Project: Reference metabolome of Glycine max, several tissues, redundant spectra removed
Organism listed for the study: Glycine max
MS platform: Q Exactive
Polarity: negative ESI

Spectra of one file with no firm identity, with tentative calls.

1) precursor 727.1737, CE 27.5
strong (>30%): 85.030 [C4H5O2-] 129.019 [C5H5O4-] 134.037 [C8H6O2-•] 137.061 [C8H9O2-]
medium (5-30%): 57.035 [C3H5O-] 111.009 [C5H3O3-] 138.032 [C7H6O3-•] 173.009 [C6H5O6-] 193.051 [C10H9O4-] 197.046 [C9H9O5-]
Call: Best ion formula, uncertain: C31H35O20-. (p = 0.79)

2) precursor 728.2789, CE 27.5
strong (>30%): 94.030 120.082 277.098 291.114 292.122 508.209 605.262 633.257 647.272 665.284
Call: Fragments with one fitting formula: 120.082 C8H10N-, 94.030 C5H4NO-. No formula scored well. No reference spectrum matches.

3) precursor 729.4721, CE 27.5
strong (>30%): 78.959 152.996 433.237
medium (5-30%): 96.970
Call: Formula candidates: C39H70O10P-, score 0.88. The first would be C39H71O10P as [M-H]-. Assuming C39H70O10P-: peaks explained: 433.237 C21H38O7P-, 152.996 C3H6O5P-, 96.970 H2O4P-, 78.959 O3P-. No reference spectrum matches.

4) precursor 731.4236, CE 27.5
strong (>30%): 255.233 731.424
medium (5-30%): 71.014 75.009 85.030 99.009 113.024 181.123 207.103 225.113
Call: Fragments with one fitting formula: 113.024 C5H5O3-, 99.009 C4H3O3-, 85.030 C4H5O2-, 75.009 C2H3O3-, 71.014 C3H3O2-. Formula candidates: C37H63O14-, score 0.49. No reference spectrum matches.

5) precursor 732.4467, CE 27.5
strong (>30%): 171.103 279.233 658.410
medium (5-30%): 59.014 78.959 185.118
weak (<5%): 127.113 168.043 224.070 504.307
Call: Formula candidates: C37H67NO11P-, score 0.51. The first would be C37H68NO11P as [M-H]-. Assuming C37H67NO11P-: fragment formulas: 658.410 C34H61NO9P-, 279.233 C18H31O2-, 185.118 C10H17O3-, 171.103 C9H15O3-, 168.043 C4H11NO4P-, 78.959 O3P-, 59.014 C2H3O2-. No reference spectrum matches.

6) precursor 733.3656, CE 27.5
strong (>30%): 57.035 [C3H5O-] 59.014 [C2H3O2-] 545.334 [C28H49O10-] 587.345 [C30H51O11-]
medium (5-30%): 71.014 [C3H3O2-] 85.029 [C4H5O2-] 99.045 [C5H7O2-] 101.024 [C4H5O3-] 113.024 [C5H5O3-] 213.186 [C13H25O2-]
Call: Best ion formula, uncertain: C35H57O16-. (p = 0.61).
Candidates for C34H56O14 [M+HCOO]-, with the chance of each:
- Lactonic Diacetylated C18:1 sub, CC(=O)OCC1OC2OC(C)CCCCCCC=CCCCCCCCC(=O)OC3C(COC(C)=O)OC(OC2C(O)C1O)C(O)C3O: 0.19
- not listed: 0.81

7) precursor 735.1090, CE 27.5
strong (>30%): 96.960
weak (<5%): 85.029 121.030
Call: Formula candidates: C28H31O21S-, score 0.90. The first would be C28H32O21S as [M-H]-. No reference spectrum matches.

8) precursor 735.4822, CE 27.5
strong (>30%): 171.103 [C9H15O3-] 255.233 [C16H31O2-] 329.234 [C18H33O5-] 735.483 [C38H72O11P- precursor]
medium (5-30%): 78.959 [O3P-] 99.082 [C6H11O-] 110.985 [CH4O4P-] 139.113 [C9H15O-] 211.134 [C12H19O3-] 229.144 [C12H21O4-]
Call: Likely formula C38H73O11P ([M-H]-, ion C38H72O11P-). Class: Glycerophospholipids. (p = 0.81).
Candidates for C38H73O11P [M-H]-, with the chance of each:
- CCCCCCCCCCCCCCCC(=O)OCC(COP(=O)(O)OC)OC(=O)CCCCCCCC(O)C=CC(O)C(O)CCCCC (in silico): 0.11
- not listed: 0.89

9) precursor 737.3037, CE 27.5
strong (>30%): 59.014 [C2H3O2-] 737.304 [C36H49O16- precursor]
medium (5-30%): 71.014 [C3H3O2-] 75.009 [C2H3O3-] 85.030 [C4H5O2-] 99.009 [C4H3O3-] 113.024 [C5H5O3-] 137.097 [C9H13O-] 249.062 [C9H13O8-] 267.072 [C9H15O9-]
Call: Best ion formula, uncertain: C36H49O16-. (p = 0.59)

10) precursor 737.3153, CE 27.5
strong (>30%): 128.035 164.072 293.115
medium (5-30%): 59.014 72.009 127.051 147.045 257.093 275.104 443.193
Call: Fragments with one fitting formula: 128.035 C5H6NO3-, 127.051 C5H7N2O2-, 72.009 C2H2NO2-, 59.014 C2H3O2-. Formula candidates: C35H49N2O15-, score 0.14. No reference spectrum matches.

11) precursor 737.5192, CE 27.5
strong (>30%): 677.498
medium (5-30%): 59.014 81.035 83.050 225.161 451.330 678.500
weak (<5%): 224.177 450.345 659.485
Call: Precursor loses C2H4O2 to 677.498. Fragments with one fitting formula: 83.050 C5H7O-, 81.035 C5H5O-, 59.014 C2H3O2-. No formula scored well. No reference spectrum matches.

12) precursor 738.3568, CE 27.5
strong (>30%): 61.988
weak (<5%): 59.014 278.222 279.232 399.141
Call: No formula scored well. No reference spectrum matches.

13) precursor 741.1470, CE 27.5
strong (>30%): 121.030 [C7H5O2-] 165.019 [C8H5O4-]
medium (5-30%): 61.988 357.064
weak (<5%): 77.040 [C6H5-] 181.066 313.073 741.149 [C38H29O16- precursor]
Call: [M-H]- of C38H30O16; best candidate, uncertain: O=C(O)c1ccc(C(=O)OCCOC(=O)c2ccc(C(=O)OCCOC(=O)c3ccc(C(=O)OCCOC(=O)c4ccc(C(=O)O)cc4)cc3)cc2)cc1. (p = 0.56).
Candidates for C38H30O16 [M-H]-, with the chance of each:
- O=C(O)c1ccc(C(=O)OCCOC(=O)c2ccc(C(=O)OCCOC(=O)c3ccc(C(=O)OCCOC(=O)c4ccc(C(=O)O)cc4)cc3)cc2)cc1: 0.56
- O=C(O)c1cccc(C(=O)OCCOC(=O)c2cccc(C(=O)OCCOC(=O)c3cccc(C(=O)OCCOC(=O)c4cccc(C(=O)O)c4)c3)c2)c1 (in silico): 0.03
- not listed: 0.41

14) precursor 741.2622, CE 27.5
strong (>30%): 93.035 [C6H5O-] 137.024 [C7H5O3-]
medium (5-30%): 59.014 [C2H3O2-] 415.198 [C20H31O9-]
weak (<5%): 71.014 101.024 697.270
Call: Best ion formula, uncertain: C34H45O18-. (p = 0.83)

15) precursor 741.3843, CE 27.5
strong (>30%): 78.959 [O3P-] 125.097 [C8H13O-] 187.098 [C9H15O4-] 241.012 [C6H10O8P-] 255.233 [C16H31O2-] 741.383 [C34H62O15P- precursor]
medium (5-30%): 96.970 [H2O4P-] 97.066 [C6H9O-] 116.929 152.996 [C3H6O5P-]
Call: Probably PI 25:1;O2, C34H63O15P, as [M-H]-. (p = 0.88)

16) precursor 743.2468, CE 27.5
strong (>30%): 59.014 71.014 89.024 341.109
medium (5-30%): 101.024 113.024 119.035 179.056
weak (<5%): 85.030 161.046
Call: Fragments with one fitting formula: 119.035 C4H7O4-, 113.024 C5H5O3-, 101.024 C4H5O3-, 89.024 C3H5O3-, 71.014 C3H3O2-, 59.014 C2H3O2-. Formula candidates: C27H43N4O20-, score 0.12; C39H39N2O13-, score 0.09. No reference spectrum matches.

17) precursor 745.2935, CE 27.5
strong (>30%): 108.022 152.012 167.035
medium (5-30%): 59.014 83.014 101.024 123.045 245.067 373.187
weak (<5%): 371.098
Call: Formula candidates: C34H49O18-, score 0.86. Assuming C34H49O18-: fragment formulas: 373.187 C18H29O8-, 371.098 C16H19O10-, 245.067 C10H13O7-, 167.035 C8H7O4-, 123.045 C7H7O2-, 101.024 C4H5O3-, 83.014 C4H3O2-, 59.014 C2H3O2-. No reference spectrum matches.

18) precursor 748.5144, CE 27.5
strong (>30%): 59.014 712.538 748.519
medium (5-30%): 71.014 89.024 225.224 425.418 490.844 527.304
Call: Precursor loses HCl to 712.538. Fragments with one fitting formula: 89.024 C3H5O3-, 71.014 C3H3O2-, 59.014 C2H3O2-. No formula scored well. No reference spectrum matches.

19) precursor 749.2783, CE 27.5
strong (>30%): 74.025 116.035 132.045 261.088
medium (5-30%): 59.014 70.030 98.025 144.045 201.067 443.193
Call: Fragments with one fitting formula: 116.035 C4H6NO3-, 98.025 C4H4NO2-, 74.025 C2H4NO2-, 70.030 C3H4NO-, 59.014 C2H3O2-. Formula candidates: C35H45N2O16-, score 0.27. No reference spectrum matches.

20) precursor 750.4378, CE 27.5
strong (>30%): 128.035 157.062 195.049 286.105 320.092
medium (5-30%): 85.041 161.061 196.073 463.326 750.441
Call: Fragments with one fitting formula: 157.062 C6H9N2O3-, 128.035 C5H6NO3-, 85.041 C3H5N2O-. No formula scored well. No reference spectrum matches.

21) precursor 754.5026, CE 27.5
strong (>30%): 78.959 [O3P-] 152.996 [C3H6O5P-] 279.233 [C18H31O2-] 295.228 [C18H31O3-] 754.503 [C41H73NO9P- precursor]
medium (5-30%): 171.103 [C9H15O3-] 195.139 [C12H19O2-] 277.217 [C18H29O2-]
weak (<5%): 96.969 [H2O4P-] 474.264 [C23H41NO7P-]
Call: Probably PE 36:4;O, C41H74NO9P, as [M-H]-. (p = 0.83)

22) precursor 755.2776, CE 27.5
strong (>30%): 121.030 [C7H5O2-]
medium (5-30%): 71.014 [C3H3O2-] 115.004 [C4H3O4-] 237.041 [C11H9O6-]
Call: Best ion formula, uncertain: C35H47O18-. (p = 0.62)

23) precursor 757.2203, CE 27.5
strong (>30%): 108.022 [C6H4O2-•] 152.012 [C7H4O4-•] 713.231 [C32H41O18- (loss of CO2)]
medium (5-30%): 59.014 [C2H3O2-] 109.030 [C6H5O2-] 179.108 [C11H15O2-] 429.104 [C18H21O12-] 447.114 [C18H23O13-] 609.220 [C29H37O14-] 653.211
Call: Best ion formula, uncertain: C33H41O20-. (p = 0.79)

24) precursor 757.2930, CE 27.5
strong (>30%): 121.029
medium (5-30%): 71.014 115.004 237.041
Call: Formula candidates: C35H49O18-, score 0.89. The first would be C35H50O18 as [M-H]-. Assuming C35H49O18-: main product ions: 237.041 C11H9O6-, 121.029 C7H5O2-, 115.004 C4H3O4-, 71.014 C3H3O2-. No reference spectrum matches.

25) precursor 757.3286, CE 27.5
strong (>30%): 59.014 [C2H3O2-] 197.118 [C11H17O3-] 713.340 [C35H53O15- (loss of CO2)]
medium (5-30%): 57.034 [C3H5O-] 71.014 [C3H3O2-] 137.097 [C9H13O-] 179.109 [C11H15O2-] 181.087 [C10H13O3-] 241.108 [C12H17O5-] 489.236
Call: Best ion formula, uncertain: C36H53O17-. (p = 0.82)

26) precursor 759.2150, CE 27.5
strong (>30%): 125.024 [C6H5O3-] 151.004 259.061 [C14H11O5-] 269.046 [C15H9O5-] 287.056 [C15H11O6-]
medium (5-30%): 59.014 [C2H3O2-] 178.998 611.214 [C32H35O12-] 655.204 [C33H35O14-] 715.225 [C35H39O16- (loss of CO2)]
Call: Best ion formula, uncertain: C36H39O18-. (p = 0.83)

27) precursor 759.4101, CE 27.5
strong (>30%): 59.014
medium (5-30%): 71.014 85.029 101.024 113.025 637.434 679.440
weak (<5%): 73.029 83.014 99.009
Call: Formula candidates: C38H64O13P-, score 0.54. The first would be C38H65O13P as [M-H]-. Assuming C38H64O13P-: peaks explained: 679.440 C38H63O10-, 637.434 C36H61O9-, 113.025 C5H5O3-, 101.024 C4H5O3-, 85.029 C4H5O2-, 71.014 C3H3O2-, 59.014 C2H3O2-. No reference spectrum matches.

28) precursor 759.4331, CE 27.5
strong (>30%): 75.009 [C2H3O3-] 85.029 [C4H5O2-] 759.433 [C42H63O12- precursor]
medium (5-30%): 57.035 [C3H5O-] 71.014 [C3H3O2-] 113.024 [C5H5O3-] 125.024 [C6H5O3-]
weak (<5%): 72.993 [C2HO3-] 87.009 [C3H3O3-] 116.012
Call: Likely formula C42H64O12 ([M-H]-, ion C42H63O12-). (p = 0.73)

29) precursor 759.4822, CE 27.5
strong (>30%): 171.103 [C9H15O3-] 279.233 [C18H31O2-] 329.234 [C18H33O5-] 759.482 [C40H72O11P- precursor]
medium (5-30%): 78.959 [O3P-] 110.985 [CH4O4P-] 127.113 [C8H15O-] 139.113 [C9H15O-] 211.134 [C12H19O3-] 229.145 [C12H21O4-]
Call: Best ion formula, uncertain: C40H72O11P-.

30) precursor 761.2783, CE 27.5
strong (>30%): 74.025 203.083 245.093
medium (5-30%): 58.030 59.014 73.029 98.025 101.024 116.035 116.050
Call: Fragments with one fitting formula: 116.050 C8H6N-, 116.035 C4H6NO3-, 101.024 C4H5O3-, 98.025 C4H4NO2-, 74.025 C2H4NO2-, 73.029 C3H5O2-, 59.014 C2H3O2-, 58.030 C2H4NO-. No formula scored well. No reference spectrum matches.
